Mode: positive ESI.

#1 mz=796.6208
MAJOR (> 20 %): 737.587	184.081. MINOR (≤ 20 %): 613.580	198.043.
Tentative composition C46H87NO7P+. A better scan would help confirm this. Retention 21.4 min.

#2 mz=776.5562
MAJOR (> 20 %): 392.326 [C21H47NO3P+]	385.331 [C23H45O4+]. MINOR (≤ 20 %): 758.671	652.674	651.662	635.638	392.938	294.361	184.096.
Ion formula C45H79NO7P+; adduct and structure open. A better scan would help confirm this. Retention 21.5 min.

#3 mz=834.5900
MAJOR (> 20 %): 834.598 [C46H86NNaO8P+ (precursor)]	775.523 [C43H77NaO8P+ (loss of C3H9N)]	651.531	629.549	146.982 [C2H5NaO4P+]. MINOR (≤ 20 %): 491.252	184.073.
Tentative composition C46H86NNaO8P+. Retention 21.5 min.

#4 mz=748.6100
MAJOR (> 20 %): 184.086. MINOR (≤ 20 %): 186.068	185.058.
Tentative composition C42H85NO7P+. The selected precursor is its M+2 isotope peak. Retention 21.6 min.

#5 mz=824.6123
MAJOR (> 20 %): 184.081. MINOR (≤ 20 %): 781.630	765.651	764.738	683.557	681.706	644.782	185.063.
Tentative composition C47H87NO8P+. A better scan would help confirm this. Retention 21.6 min.

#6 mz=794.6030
MAJOR (> 20 %): 735.572	734.569	184.048. MINOR (≤ 20 %): 653.580	526.330 [C28H49NO6P+]	508.456.
Likely formula C46H84NO7P ([M+H]+, ion C46H85NO7P+). Likely class: Glycerophospholipids. A better scan would help confirm this. Retention 21.6 min.

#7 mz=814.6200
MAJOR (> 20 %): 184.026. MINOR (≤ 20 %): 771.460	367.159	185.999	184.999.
Tentative composition C46H87NO8P+. The selected precursor is its M+2 isotope peak. Retention 21.6 min.

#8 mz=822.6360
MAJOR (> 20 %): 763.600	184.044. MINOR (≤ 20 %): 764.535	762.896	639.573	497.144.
Tentative composition C48H89NO7P+. A better scan would help confirm this. Retention 21.7 min.

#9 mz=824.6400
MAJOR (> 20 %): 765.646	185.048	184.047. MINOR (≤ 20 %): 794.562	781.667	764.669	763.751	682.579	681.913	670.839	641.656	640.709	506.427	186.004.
Tentative composition C48H89NO7P+. The selected precursor is its M+2 isotope peak. Retention 21.8 min.

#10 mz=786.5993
MAJOR (> 20 %): 184.038 [C11H6NO2+]. MINOR (≤ 20 %): 768.719	728.575	726.577 [C42H81NO6P+ (loss of C2H4O2)]	662.613	661.612 [C43H81O4+]	640.715.
Tentative composition C44H85NO8P+. A better scan would help confirm this. Retention 21.8 min.

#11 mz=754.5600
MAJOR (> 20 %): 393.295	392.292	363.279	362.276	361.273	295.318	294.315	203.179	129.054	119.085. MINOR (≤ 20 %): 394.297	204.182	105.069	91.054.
By mass alone: 129.054 C6H9O3+, 119.085 C9H11+, 105.069 C8H9+, 91.054 C7H7+. Retention 21.9 min.

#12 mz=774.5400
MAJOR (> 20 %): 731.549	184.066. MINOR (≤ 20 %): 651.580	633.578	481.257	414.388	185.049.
Tentative composition C45H77NO7P+. A better scan would help confirm this. Much of the strong signal is not assigned to this ion. Retention 22.0 min.

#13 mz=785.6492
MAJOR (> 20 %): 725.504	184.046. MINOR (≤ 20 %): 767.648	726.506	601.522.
Tentative composition C45H90N2O6P+. Much of the strong signal is not assigned to this ion. Retention 22.0 min.

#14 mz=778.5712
MAJOR (> 20 %): 418.289	392.292	387.326 [C26H43O2+]. MINOR (≤ 20 %): 760.629	637.614	393.035	361.292.
Tentative composition C45H81NO7P+. Retention 22.0 min.

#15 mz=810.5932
MAJOR (> 20 %): 751.522 [C41H77NaO8P+ (loss of C3H9N)]	628.535	627.530	605.550 [C39H73O4+]	184.073	146.982 [C2H5NaO4P+]. MINOR (≤ 20 %): 810.597 [C44H86NNaO8P+ (precursor)]	752.528	606.553	467.253 [C23H41NaO6P+]	265.252	125.000.
Ion formula C44H86NNaO8P+; adduct and structure open. A better scan would help confirm this. Retention 22.0 min.

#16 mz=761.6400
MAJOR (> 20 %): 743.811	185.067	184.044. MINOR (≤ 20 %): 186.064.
Tentative composition C43H88N2O6P+. The selected precursor is its M+2 isotope peak. Retention 22.1 min.

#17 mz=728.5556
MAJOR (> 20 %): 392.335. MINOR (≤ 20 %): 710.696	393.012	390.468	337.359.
Ion formula C41H79NO7P+; adduct and structure open. A better scan would help confirm this. Retention 22.1 min.

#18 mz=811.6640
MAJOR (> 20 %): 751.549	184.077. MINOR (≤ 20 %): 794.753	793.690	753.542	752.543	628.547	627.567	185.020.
Tentative composition C47H92N2O6P+. Retention 22.2 min.

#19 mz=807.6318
MAJOR (> 20 %): 748.561 [C42H80NNaO6P+ (loss of C3H9N)]	624.568. MINOR (≤ 20 %): 807.634 [C45H89N2NaO6P+ (precursor)]	625.573	602.586	584.576	146.982 [C2H5NaO4P+].
A weak lead: SM 40:2;O2, C45H89N2O6P, [M+Na]+. Retention 22.3 min.

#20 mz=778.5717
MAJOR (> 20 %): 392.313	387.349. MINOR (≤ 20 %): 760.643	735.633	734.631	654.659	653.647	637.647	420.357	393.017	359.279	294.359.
Ion formula C45H81NO7P+; adduct and structure open. A better scan would help confirm this. Retention 22.5 min.

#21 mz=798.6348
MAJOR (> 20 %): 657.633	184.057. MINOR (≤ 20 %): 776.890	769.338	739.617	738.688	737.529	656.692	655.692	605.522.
Ion formula C46H89NO7P+; adduct and structure open. A better scan would help confirm this. Retention 22.5 min.

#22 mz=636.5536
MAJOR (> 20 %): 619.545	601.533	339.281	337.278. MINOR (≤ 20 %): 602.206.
Tentative composition C39H74NO5+. Much of the strong signal is not assigned to this ion. Retention 22.5 min.

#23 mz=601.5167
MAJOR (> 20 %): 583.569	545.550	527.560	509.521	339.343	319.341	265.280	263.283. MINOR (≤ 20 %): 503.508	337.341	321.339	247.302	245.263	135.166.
Tentative composition C39H69O4+. A better scan would help confirm this. Retention 22.5 min.

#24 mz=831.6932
MAJOR (> 20 %): 831.703 [C47H96N2O7P+ (precursor)]	184.037 [C4H11NO5P+]. MINOR (≤ 20 %): 813.816.
Likely the lipid SM 42:1;O3 (C47H95N2O7P, [M+H]+). A better scan would help confirm this. Retention 22.6 min.

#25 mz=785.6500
MAJOR (> 20 %): 725.702	184.040 [C11H6NO2+]. MINOR (≤ 20 %): 767.722	726.672	724.722.
Likely formula C45H89N2O6P ([M+H]+, ion C45H90N2O6P+). Retention 22.6 min.

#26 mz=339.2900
MAJOR (> 20 %): 339.289 [C21H39O3+ (precursor)]. MINOR (≤ 20 %): 265.253 [C18H33O+ (loss of C3H6O2)]	247.242 [C18H31+ (loss of C3H8O3)]	163.148 [C12H19+]	149.132 [C11H17+]	135.117 [C10H15+]	123.117 [C9H15+]	121.101 [C9H13+]	111.117 [C8H15+]	109.101 [C8H13+]	107.085 [C8H11+]	97.101 [C7H13+]	95.085 [C7H11+]	93.069 [C7H9+].
Likely formula C21H40O4 ([M+H-H2O]+, ion C21H39O3+). Retention 22.6 min.

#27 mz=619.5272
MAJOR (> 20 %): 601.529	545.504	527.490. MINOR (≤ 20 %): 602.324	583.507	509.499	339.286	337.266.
Tentative composition C39H71O5+. A better scan would help confirm this. Much of the strong signal is not assigned to this ion. Retention 22.6 min.

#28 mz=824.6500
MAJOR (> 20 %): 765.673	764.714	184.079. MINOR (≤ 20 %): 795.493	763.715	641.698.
Tentative composition C48H91NO7P+. A better scan would help confirm this. Much of the strong signal is not assigned to this ion. Retention 22.7 min.

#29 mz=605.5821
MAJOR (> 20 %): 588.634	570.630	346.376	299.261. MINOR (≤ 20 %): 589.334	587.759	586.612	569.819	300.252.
Likely inorganic or metal-containing ion. A better scan would help confirm this. Retention 22.7 min.

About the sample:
MS platform: LTQ Velos ETD
Run type: pooled QC
Method: LC-MS/MS lipidomics, positive mode
Data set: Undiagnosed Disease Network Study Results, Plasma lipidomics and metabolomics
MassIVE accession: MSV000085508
